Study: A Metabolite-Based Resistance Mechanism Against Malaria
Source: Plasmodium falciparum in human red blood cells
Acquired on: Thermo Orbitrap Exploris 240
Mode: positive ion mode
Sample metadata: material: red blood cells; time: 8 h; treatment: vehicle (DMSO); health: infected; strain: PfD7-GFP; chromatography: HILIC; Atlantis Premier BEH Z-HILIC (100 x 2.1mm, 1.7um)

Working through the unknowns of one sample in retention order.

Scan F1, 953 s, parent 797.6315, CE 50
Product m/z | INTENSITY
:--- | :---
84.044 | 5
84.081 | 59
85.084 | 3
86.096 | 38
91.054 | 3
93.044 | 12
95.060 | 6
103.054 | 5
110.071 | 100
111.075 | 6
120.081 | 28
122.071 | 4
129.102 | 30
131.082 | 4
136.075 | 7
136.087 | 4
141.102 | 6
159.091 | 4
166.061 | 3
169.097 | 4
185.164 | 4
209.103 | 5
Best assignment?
Small ions: 141.102 C7H13N2O+, 136.075 C8H10NO+, 129.102 C6H13N2O+, 120.081 C8H10N+, 110.071 C5H8N3+, 95.060 C5H7N2+, 93.044 C5H5N2+, 86.096 C5H12N+, 84.081 C5H10N+, 84.044 C4H6NO+. The spectrum may be mixed.

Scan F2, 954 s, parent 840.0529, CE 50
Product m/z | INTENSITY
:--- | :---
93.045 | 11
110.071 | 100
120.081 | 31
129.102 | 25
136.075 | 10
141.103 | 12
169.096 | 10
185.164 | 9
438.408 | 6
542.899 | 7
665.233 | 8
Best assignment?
Small ions: 136.075 C8H10NO+, 129.102 C6H13N2O+, 120.081 C8H10N+, 110.071 C5H8N3+, 93.045 C5H5N2+. The spectrum may be mixed.

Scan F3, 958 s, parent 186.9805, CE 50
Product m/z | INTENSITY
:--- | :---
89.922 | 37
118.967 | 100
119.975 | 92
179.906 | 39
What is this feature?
Reads as inorganic or metal-containing ion.

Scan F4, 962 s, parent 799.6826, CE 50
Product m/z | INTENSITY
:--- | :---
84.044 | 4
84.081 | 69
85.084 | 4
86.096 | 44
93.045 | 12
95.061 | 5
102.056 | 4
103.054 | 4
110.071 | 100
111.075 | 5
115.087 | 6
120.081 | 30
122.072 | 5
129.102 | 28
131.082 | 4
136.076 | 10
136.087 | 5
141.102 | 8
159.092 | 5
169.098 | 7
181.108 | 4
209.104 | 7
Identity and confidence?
Small ions: 141.102 C7H13N2O+, 136.087 C7H10N3+, 136.076 C8H10NO+, 129.102 C6H13N2O+, 120.081 C8H10N+, 115.087 C5H11N2O+, 110.071 C5H8N3+, 95.061 C5H7N2+, 93.045 C5H5N2+, 86.096 C5H12N+, 84.081 C5H10N+. The spectrum may be mixed.

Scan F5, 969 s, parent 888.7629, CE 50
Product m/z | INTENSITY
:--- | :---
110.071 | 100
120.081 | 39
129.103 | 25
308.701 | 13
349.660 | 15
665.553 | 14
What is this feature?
Small ions: 120.081 C8H10N+, 110.071 C5H8N3+. The spectrum may be mixed.

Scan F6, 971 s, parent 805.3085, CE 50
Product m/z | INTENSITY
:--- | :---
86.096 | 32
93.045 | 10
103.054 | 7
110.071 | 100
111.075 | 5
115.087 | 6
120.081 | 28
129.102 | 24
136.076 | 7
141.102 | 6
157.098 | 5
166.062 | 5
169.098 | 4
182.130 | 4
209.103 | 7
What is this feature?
Small ions: 141.102 C7H13N2O+, 136.076 C8H10NO+, 129.102 C6H13N2O+, 120.081 C8H10N+, 110.071 C5H8N3+, 103.054 C8H7+, 93.045 C5H5N2+, 86.096 C5H12N+. The spectrum may be mixed.

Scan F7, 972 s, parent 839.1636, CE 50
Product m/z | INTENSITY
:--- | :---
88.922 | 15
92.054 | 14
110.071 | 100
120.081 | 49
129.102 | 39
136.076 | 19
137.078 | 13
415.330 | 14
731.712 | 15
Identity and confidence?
Best ion formula, uncertain: C25H43N7O17P3S+. The selected precursor is its M+1 isotope peak. The spectrum may be mixed.

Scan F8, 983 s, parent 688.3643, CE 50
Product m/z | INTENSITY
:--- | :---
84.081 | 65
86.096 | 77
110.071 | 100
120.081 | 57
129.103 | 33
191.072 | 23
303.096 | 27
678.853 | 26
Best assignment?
Small ions: 120.081 C8H10N+, 110.071 C5H8N3+, 86.096 C5H12N+, 84.081 C5H10N+.

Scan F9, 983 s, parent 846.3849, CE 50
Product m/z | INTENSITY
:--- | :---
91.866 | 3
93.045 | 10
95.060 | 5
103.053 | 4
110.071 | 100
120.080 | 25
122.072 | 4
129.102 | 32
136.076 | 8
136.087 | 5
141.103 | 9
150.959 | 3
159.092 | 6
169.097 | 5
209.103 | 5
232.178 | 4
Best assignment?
Small ions: 159.092 C10H11N2+, 141.103 C7H13N2O+, 136.076 C8H10NO+, 129.102 C6H13N2O+, 120.080 C8H10N+, 110.071 C5H8N3+, 95.060 C5H7N2+, 93.045 C5H5N2+. The spectrum may be mixed.

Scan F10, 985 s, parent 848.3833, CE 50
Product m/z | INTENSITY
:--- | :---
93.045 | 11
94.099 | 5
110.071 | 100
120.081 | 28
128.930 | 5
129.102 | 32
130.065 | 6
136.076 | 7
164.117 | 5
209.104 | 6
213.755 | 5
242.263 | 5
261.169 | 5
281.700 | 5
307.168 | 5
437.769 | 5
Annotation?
Small ions: 130.065 C9H8N+, 129.102 C6H13N2O+, 120.081 C8H10N+, 110.071 C5H8N3+, 93.045 C5H5N2+. The spectrum may be mixed.

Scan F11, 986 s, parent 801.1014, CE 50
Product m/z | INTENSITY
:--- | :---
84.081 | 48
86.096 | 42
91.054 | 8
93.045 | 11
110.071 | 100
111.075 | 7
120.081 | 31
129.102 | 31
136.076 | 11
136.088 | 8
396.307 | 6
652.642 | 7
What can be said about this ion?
Small ions: 136.076 C8H10NO+, 120.081 C8H10N+, 110.071 C5H8N3+, 93.045 C5H5N2+, 91.054 C7H7+, 86.096 C5H12N+, 84.081 C5H10N+. The spectrum may be mixed.

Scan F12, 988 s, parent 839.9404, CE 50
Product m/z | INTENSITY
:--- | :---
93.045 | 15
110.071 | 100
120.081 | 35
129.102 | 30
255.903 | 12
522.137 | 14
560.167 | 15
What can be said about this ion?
Small ions: 129.102 C6H13N2O+, 120.081 C8H10N+, 110.071 C5H8N3+. The spectrum may be mixed.

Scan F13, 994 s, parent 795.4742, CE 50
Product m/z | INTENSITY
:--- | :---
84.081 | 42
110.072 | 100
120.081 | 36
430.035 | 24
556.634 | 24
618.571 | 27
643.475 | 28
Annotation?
Small ions: 120.081 C8H10N+, 110.072 C5H8N3+, 84.081 C5H10N+. The spectrum may be mixed.

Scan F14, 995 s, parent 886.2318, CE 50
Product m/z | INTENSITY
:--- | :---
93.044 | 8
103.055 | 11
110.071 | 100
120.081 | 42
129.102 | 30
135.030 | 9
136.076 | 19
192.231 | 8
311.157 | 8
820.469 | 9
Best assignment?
Small ions: 136.076 C8H10NO+, 135.030 C5H3N4O+, 129.102 C6H13N2O+, 120.081 C8H10N+, 110.071 C5H8N3+, 103.055 C8H7+, 93.044 C5H5N2+.

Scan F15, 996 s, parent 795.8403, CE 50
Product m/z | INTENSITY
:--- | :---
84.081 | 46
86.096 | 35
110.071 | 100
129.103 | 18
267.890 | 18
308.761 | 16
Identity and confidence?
Small ions: 110.071 C5H8N3+, 86.096 C5H12N+, 84.081 C5H10N+.

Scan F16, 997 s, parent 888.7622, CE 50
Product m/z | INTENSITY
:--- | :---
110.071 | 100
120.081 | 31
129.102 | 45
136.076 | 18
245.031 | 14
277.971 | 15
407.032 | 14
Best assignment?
Small ions: 136.076 C8H10NO+, 129.102 C6H13N2O+, 120.081 C8H10N+, 110.071 C5H8N3+. The spectrum may be mixed.

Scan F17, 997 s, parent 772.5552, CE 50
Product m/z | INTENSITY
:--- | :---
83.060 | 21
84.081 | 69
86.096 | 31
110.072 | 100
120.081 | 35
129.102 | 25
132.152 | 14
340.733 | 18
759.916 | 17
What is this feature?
Small ions: 129.102 C6H13N2O+, 110.072 C5H8N3+, 86.096 C5H12N+, 84.081 C5H10N+, 83.060 C4H7N2+. The spectrum may be mixed.

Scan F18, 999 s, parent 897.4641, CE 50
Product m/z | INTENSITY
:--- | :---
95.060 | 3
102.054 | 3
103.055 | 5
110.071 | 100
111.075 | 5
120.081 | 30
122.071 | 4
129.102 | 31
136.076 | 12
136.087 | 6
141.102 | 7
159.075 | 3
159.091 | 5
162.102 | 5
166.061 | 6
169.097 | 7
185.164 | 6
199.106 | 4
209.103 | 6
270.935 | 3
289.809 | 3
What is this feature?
Small ions: 169.097 C8H13N2O2+, 162.102 C9H12N3+, 159.091 C10H11N2+, 141.102 C7H13N2O+, 136.087 C7H10N3+, 136.076 C8H10NO+, 129.102 C6H13N2O+, 120.081 C8H10N+, 110.071 C5H8N3+. The spectrum may be mixed.

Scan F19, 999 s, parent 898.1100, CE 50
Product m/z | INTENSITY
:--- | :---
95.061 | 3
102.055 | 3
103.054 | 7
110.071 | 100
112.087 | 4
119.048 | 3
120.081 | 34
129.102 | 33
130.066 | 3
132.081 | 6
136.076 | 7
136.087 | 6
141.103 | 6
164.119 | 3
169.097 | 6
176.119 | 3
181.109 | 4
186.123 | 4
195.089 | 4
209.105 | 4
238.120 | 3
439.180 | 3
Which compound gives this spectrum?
Small ions: 169.097 C8H13N2O2+, 136.087 C7H10N3+, 136.076 C8H10NO+, 132.081 C9H10N+, 129.102 C6H13N2O+, 120.081 C8H10N+, 110.071 C5H8N3+, 103.054 C8H7+. The spectrum may be mixed.

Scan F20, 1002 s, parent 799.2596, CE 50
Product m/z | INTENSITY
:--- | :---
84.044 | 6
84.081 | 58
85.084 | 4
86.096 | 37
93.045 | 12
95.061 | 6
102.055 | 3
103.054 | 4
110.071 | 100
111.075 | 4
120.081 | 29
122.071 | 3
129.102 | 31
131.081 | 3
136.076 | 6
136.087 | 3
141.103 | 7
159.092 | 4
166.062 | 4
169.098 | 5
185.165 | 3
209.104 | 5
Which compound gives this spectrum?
Small ions: 136.076 C8H10NO+, 129.102 C6H13N2O+, 120.081 C8H10N+, 110.071 C5H8N3+, 95.061 C5H7N2+, 93.045 C5H5N2+, 86.096 C5H12N+, 84.081 C5H10N+, 84.044 C4H6NO+. The spectrum may be mixed.

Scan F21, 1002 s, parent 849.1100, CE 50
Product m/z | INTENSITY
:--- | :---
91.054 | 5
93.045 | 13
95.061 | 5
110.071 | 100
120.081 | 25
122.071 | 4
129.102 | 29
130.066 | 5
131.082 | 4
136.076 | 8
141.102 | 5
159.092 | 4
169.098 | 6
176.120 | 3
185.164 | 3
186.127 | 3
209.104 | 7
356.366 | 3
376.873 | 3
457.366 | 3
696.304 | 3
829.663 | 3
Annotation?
Small ions: 141.102 C7H13N2O+, 129.102 C6H13N2O+, 120.081 C8H10N+, 110.071 C5H8N3+, 95.061 C5H7N2+, 93.045 C5H5N2+, 91.054 C7H7+. The spectrum may be mixed.

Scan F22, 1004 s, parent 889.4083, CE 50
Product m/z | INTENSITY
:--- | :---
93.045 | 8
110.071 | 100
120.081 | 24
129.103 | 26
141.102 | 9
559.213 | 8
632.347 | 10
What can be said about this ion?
Small ions: 141.102 C7H13N2O+, 129.103 C6H13N2O+, 120.081 C8H10N+, 110.071 C5H8N3+, 93.045 C5H5N2+. The spectrum may be mixed.
